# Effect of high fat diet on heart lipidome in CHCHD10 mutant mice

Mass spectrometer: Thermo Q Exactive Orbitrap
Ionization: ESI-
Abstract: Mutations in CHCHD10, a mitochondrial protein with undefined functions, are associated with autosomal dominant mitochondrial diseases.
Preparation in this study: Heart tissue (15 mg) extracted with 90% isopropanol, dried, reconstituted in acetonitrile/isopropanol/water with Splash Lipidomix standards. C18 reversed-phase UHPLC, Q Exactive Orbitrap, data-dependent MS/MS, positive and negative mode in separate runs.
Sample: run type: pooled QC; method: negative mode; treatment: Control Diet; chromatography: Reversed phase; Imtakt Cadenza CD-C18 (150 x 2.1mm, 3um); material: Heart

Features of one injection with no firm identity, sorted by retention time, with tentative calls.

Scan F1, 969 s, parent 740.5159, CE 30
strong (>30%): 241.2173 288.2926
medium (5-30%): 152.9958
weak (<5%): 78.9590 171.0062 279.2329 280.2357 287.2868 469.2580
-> Tentative composition C41H73NO8P-. What was isolated is the M+2 isotope of that ion. The spectrum may be mixed.

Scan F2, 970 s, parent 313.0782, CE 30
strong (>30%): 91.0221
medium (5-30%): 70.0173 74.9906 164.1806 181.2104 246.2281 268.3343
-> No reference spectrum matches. Formula candidates: C14H18ClN2O2S- (58% of fragment height). If right, neutral C14H19ClN2O2S, [M-H]-. Under C14H18ClN2O2S-: fragments: 91.0221 C3H7OS-, 74.9906 C2H3OS-.

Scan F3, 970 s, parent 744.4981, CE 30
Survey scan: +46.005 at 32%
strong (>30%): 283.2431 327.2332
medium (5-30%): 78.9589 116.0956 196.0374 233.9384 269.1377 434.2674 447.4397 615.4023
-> A weak lead: PE O-38:8, C43H72NO7P, [M-H]-. (p = 0.51).
Assigned peaks: m/z 78.9589 O3P- | m/z 196.0374 C5H11NO5P- | m/z 283.2431 C21H31- | m/z 327.2332 C22H31O2- | m/z 434.2674 C21H41NO6P-

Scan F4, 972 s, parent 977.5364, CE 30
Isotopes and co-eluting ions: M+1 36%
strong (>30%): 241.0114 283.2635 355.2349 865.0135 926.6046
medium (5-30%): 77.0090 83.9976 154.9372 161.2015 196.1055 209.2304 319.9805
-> Tentative composition C50H83NaO15P-. Another ion of the same compound would help confirm this.

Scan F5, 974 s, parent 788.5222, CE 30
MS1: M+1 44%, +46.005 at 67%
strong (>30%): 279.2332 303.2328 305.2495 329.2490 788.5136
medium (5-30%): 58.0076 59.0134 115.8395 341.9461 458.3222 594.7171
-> C45H75NO8P-; most likely C45H76NO8P as [M-H]-. No structure assigned. Likely class: Glycerophospholipids. (p = 0.84).
Assigned peaks: m/z 59.0134 C2H3O2- | m/z 279.2332 C18H31O2- | m/z 303.2328 C20H31O2- | m/z 305.2495 C20H33O2- | m/z 329.2490 C22H33O2-

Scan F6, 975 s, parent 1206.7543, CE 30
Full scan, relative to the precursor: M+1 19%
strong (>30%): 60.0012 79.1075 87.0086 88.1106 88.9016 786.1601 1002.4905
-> Tentative composition C61H109N2O21-. What was isolated is the M+1 isotope of that ion.

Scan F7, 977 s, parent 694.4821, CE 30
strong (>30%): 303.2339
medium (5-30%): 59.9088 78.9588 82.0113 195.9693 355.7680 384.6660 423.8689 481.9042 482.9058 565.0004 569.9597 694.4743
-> Likely the lipid PE O-34:5 (C39H70NO7P, [M-H]-). (p = 0.72) The spectrum may be mixed.
Assigned peaks: m/z 78.9588 O3P- | m/z 303.2339 C20H31O2- | m/z 694.4743 precursor

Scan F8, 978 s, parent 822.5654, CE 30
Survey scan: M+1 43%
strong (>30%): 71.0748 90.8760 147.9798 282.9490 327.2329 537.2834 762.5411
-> Tentative composition C46H81NO9P-.

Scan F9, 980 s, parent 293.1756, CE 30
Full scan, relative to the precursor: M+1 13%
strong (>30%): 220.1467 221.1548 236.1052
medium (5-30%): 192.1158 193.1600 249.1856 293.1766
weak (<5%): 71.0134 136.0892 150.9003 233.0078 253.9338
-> Likely CC(C)(C)C1=CC(O)(CCC(=O)O)C=C(C(C)(C)C)C1=O or a close isomer (C17H26O4, [M-H]-). Likely class: Prenol lipids. (p = 0.82).
Assigned peaks: m/z 193.1600 C13H21O- loss of C4H4O3 | m/z 220.1467 C14H20O2-• | m/z 221.1548 C14H21O2- loss of C3H4O2 | m/z 236.1052 C13H16O4-• | m/z 249.1856 C16H25O2- loss of CO2 | m/z 293.1766 precursor
Structure candidates for C17H26O4 [M-H]-, most likely first: CC(C)(C)C1=CC(O)(CCC(=O)O)C=C(C(C)(C)C)C1=O (44%) | none of these (56%)

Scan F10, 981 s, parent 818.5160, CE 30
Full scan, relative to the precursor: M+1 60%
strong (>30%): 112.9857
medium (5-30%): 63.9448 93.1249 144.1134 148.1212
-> Tentative composition C40H78NNaO12P-. Another ion of the same compound would help confirm this. (p = 0.50).
Assigned peaks: m/z 112.9857 C2H2NaO4-

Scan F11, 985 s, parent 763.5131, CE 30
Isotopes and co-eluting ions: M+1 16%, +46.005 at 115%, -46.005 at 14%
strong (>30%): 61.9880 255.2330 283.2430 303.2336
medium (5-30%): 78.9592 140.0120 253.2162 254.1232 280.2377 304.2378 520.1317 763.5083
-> Tentative composition C43H73NO8P-. Likely class: Glycerophospholipids. What was isolated is the M+1 isotope of that ion. (p = 0.88)

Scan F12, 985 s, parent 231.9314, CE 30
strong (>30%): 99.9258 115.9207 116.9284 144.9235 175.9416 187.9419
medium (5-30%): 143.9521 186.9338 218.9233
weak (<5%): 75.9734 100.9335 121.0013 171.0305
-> Reads as inorganic or metal-containing ion. (p = 0.80)

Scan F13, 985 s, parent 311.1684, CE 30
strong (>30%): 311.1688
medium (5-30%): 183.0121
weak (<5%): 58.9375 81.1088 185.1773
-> Likely C11-LAS, CCCCCCC(CCCC)c1ccc(S(=O)(=O)O)cc1 or a close isomer (C17H28O3S, [M-H]-). Likely class: Benzene and substituted derivatives. (p = 0.81).
Assigned peaks: m/z 183.0121 C8H7O3S- loss of C9H20 | m/z 311.1688 precursor
Structure candidates for C17H28O3S [M-H]-, most likely first: C11-LAS, CCCCCCC(CCCC)c1ccc(S(=O)(=O)O)cc1 (37%) | 4-undecan-3-ylbenzenesulfonic acid, CCCCCCCCC(CC)c1ccc(S(=O)(=O)O)cc1 (13%) | 4-undecylbenzenesulfonic acid, CCCCCCCCCCCc1ccc(S(=O)(=O)O)cc1 (5%) | none of these (45%)

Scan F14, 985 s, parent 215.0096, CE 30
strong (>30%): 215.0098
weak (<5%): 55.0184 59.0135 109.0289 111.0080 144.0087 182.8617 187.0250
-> Tentative composition C10H3N2O4-.

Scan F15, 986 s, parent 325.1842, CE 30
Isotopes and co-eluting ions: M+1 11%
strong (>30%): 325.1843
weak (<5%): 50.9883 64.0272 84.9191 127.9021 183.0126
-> Tentative composition C18H29O3S-.

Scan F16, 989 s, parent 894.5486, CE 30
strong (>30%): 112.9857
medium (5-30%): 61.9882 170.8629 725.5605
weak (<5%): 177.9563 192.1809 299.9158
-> Tentative composition C48H81NO12P-. Another ion of the same compound would help confirm this. Some main peaks are unassigned, so the spectrum may be mixed.

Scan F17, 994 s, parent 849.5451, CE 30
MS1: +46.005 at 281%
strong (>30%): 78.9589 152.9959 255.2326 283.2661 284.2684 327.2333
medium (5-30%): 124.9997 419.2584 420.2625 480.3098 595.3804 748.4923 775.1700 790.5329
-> Tentative composition C47H79NO10P-. What was isolated is the M+1 isotope of that ion. (p = 0.77)

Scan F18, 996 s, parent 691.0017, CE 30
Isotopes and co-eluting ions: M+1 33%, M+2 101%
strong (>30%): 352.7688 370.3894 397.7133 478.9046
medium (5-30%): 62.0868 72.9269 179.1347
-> Reads as inorganic or metal-containing ion. (p = 0.65)

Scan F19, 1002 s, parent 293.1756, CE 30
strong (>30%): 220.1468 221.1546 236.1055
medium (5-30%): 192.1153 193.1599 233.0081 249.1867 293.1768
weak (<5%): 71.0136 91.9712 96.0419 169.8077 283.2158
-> Likely CC(C)(C)C1=CC(O)(CCC(=O)O)C=C(C(C)(C)C)C1=O or a close isomer (C17H26O4, [M-H]-). Likely class: Prenol lipids. (p = 0.81).
Assigned peaks: m/z 71.0136 C3H3O2- | m/z 193.1599 C13H21O- loss of C4H4O3 | m/z 220.1468 C14H20O2-• | m/z 221.1546 C14H21O2- loss of C3H4O2 | m/z 236.1055 C13H16O4-• | m/z 249.1867 C16H25O2- loss of CO2 | m/z 293.1768 precursor
Structure candidates for C17H26O4 [M-H]-, most likely first: CC(C)(C)C1=CC(O)(CCC(=O)O)C=C(C(C)(C)C)C1=O (44%) | none of these (56%)
